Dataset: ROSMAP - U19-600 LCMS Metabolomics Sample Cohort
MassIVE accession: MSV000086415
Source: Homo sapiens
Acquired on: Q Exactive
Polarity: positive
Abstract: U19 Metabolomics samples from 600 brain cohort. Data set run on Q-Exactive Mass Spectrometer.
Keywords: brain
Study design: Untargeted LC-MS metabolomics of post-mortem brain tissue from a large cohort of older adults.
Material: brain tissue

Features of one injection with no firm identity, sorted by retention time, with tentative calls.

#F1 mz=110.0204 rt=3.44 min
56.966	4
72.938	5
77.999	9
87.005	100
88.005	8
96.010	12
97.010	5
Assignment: Probably not a sample metabolite as such: magnesium adduct ion, MgC2H4N3O+. This scan alone may not settle the call.

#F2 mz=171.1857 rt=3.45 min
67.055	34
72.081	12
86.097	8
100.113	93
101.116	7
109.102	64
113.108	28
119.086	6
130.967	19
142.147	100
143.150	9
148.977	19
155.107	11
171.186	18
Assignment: Fragments: 113.108 C6H13N2+, 100.113 C6H14N+, 72.081 C4H10N+, 67.055 C5H7+. Ion C10H23N2+, likely [M+H]+ of C10H22N2; structure open.

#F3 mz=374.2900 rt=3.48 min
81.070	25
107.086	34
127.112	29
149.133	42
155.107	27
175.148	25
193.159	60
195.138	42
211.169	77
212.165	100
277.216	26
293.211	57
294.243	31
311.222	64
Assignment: Peaks explained: 311.222 C18H31O4+, 212.165 C12H22NO2+, 211.169 C13H23O2+, 195.138 C12H19O2+, 193.159 C13H21O+, 149.133 C11H17+. Best ion formula, uncertain: C20H40NO5+.

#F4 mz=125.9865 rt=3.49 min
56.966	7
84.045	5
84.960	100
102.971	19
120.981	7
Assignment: Probably not a sample metabolite as such: calcium adduct ion, CaC3H4NO2+.

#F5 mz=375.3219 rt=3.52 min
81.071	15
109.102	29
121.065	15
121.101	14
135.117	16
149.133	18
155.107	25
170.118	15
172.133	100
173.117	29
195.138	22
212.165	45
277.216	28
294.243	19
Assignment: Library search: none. Formula: undetermined. Small ions: 173.117 C9H17O3+, 172.133 C9H18NO2+, 170.118 C9H16NO2+, 155.107 C9H15O2+, 149.133 C11H17+, 135.117 C10H15+, 121.065 C8H9O+, 109.102 C8H13+.

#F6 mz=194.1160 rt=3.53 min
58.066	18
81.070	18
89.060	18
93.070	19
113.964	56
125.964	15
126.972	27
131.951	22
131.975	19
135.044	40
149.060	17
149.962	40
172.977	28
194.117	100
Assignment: Reads as inorganic or metal-containing ion. This scan alone may not settle the call.

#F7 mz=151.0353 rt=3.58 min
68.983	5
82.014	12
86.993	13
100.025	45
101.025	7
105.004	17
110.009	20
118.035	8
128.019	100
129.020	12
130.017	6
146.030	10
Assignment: Probably not a sample metabolite as such: magnesium adduct ion, MgC5H7N2O2+.

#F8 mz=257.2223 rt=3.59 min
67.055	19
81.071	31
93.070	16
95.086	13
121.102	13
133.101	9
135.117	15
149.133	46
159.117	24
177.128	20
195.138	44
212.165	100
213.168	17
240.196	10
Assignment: Best ion formula, uncertain: C14H29N2O2+. Another ion of the same compound would help confirm this.

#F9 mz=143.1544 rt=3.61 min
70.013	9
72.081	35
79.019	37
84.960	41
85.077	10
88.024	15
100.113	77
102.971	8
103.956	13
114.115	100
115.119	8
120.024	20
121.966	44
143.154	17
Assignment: Main product ions: 100.113 C6H14N+, 85.077 C4H9N2+, 72.081 C4H10N+. Ion C8H19N2+, likely [M+H]+ of C8H18N2; structure open.

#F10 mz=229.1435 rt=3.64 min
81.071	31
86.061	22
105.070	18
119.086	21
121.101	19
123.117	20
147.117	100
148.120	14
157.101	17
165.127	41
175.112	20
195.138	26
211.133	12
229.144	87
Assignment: Main product ions: 165.127 C11H17O+, 147.117 C11H15+, 119.086 C9H11+, 81.071 C6H9+. Likely the lipid FA 12:2;O2 (C12H20O4, [M+H]+).

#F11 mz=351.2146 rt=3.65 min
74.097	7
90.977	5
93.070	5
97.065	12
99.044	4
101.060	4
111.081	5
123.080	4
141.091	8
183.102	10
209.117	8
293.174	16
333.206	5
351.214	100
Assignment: Ion C18H32NaO5+, likely [M+Na]+ of C18H32O5; structure open. Another ion of the same compound would help confirm this.

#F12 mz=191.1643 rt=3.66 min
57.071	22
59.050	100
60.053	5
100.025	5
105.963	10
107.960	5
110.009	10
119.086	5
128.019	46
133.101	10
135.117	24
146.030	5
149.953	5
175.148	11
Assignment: Fragment formulas: 59.050 C3H7O+, 57.071 C4H9+. Ion C10H23O3+, likely [M+H]+ of C10H22O3; structure open.
Chance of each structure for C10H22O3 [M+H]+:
  1-(1-butoxypropan-2-yloxy)propan-2-ol, CCCCOCC(C)OCC(C)O 17%
  not listed 83%

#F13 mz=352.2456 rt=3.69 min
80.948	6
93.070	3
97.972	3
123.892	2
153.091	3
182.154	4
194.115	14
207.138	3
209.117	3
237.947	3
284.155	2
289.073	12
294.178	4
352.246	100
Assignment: Best ion formula, uncertain: C18H35NNaO4+. Another ion of the same compound would help confirm this.

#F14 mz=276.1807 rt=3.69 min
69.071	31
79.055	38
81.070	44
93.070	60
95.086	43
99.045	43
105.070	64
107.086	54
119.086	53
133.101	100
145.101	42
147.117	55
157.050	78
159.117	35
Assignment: Main product ions: 147.117 C11H15+, 133.101 C10H13+, 119.086 C9H11+, 107.086 C8H11+, 105.070 C8H9+, 93.070 C7H9+. Best ion formula, uncertain: C13H26NO5+.

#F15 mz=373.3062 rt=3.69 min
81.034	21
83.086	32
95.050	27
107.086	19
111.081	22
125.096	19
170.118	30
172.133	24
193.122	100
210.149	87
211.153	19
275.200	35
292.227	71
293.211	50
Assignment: Best ion formula, uncertain: C20H41N2O4+. Another ion of the same compound would help confirm this.

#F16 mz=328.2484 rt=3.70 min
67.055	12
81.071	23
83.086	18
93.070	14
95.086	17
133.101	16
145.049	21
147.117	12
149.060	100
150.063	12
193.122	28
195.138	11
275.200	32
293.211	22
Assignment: Main product ions: 149.060 C9H9O2+, 145.049 C6H9O4+, 81.071 C6H9+. Best ion formula, uncertain: C18H34NO4+.

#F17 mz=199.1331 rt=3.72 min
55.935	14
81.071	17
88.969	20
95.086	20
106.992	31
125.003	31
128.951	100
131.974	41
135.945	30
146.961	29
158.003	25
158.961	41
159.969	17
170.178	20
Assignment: Ion C11H19O3+, likely [M+H]+ of C11H18O3; structure open. Much of the strong signal is not assigned to this ion.

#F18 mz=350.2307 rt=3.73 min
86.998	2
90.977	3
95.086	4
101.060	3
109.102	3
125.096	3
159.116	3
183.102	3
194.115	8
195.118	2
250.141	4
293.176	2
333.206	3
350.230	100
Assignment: The ion is C18H33NNaO4+. This scan alone may not settle the call.

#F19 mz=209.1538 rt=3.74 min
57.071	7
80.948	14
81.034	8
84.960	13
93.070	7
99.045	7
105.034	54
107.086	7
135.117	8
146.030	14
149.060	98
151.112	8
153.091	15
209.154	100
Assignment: Peaks explained: 153.091 C9H13O2+, 151.112 C10H15O+, 135.117 C10H15+, 107.086 C8H11+, 105.034 C7H5O+, 81.034 C5H5O+. Best ion formula, uncertain: C13H21O2+.

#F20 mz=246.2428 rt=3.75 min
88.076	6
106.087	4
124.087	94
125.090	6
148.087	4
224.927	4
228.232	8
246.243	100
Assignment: The ion is C14H32NO2+.

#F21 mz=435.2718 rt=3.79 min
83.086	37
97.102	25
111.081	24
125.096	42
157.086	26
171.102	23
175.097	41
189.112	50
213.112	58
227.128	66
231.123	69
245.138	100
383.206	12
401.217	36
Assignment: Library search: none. Formula: undetermined. Small ions: 157.086 C8H13O3+, 125.096 C8H13O+, 111.081 C7H11O+, 97.102 C7H13+, 83.086 C6H11+.

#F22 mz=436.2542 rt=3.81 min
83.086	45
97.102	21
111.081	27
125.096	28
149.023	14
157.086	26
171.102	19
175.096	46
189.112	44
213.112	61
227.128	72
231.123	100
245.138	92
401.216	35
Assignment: Main product ions: 245.138 C12H21O5+, 231.123 C11H19O5+, 227.128 C12H19O4+, 213.112 C11H17O4+, 175.096 C8H15O4+, 83.086 C6H11+. Best ion formula, uncertain: C20H38NO9+.

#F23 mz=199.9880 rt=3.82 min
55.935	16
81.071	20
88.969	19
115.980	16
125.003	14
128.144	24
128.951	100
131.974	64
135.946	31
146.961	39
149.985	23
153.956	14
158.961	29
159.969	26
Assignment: Reads as inorganic or metal-containing ion.

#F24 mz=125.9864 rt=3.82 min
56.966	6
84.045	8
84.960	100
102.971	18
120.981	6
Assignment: Probably not a sample metabolite as such: calcium adduct ion, CaC3H4NO2+.

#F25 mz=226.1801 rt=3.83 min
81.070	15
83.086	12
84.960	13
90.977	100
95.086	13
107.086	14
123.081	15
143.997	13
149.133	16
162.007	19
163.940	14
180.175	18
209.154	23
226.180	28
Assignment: Fragments: 209.154 C13H21O2+, 180.175 C12H22N+, 149.133 C11H17+. Best ion formula, uncertain: C13H24NO2+.

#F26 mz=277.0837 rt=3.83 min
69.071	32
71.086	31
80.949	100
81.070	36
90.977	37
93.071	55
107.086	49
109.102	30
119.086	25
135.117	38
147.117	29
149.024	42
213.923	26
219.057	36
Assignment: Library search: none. Formula: undetermined. Small ions: 149.024 C8H5O3+, 135.117 C10H15+, 119.086 C9H11+, 109.102 C8H13+, 107.086 C8H11+, 93.071 C7H9+, 81.070 C6H9+. Possible markers: 149.024 (phthalate).

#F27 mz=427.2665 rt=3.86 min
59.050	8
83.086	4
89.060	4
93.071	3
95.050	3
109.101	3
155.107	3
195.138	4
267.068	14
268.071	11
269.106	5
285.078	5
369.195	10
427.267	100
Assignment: The ion is C21H40NaO7+. Another ion of the same compound would help confirm this.

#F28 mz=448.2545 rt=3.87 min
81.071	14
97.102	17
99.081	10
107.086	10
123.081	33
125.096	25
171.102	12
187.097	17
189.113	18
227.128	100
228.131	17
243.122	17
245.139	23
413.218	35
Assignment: Assigned ions: 413.218 C21H33O8+, 227.128 C12H19O4+, 123.081 C8H11O+. Ion C21H38NO9+, likely [M+NH4]+ of C21H34O9; structure open.

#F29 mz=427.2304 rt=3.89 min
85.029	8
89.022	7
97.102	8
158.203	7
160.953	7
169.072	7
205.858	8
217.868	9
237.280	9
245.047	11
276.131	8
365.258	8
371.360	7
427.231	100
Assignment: The ion is C20H36NaO8+. This scan alone may not settle the call.
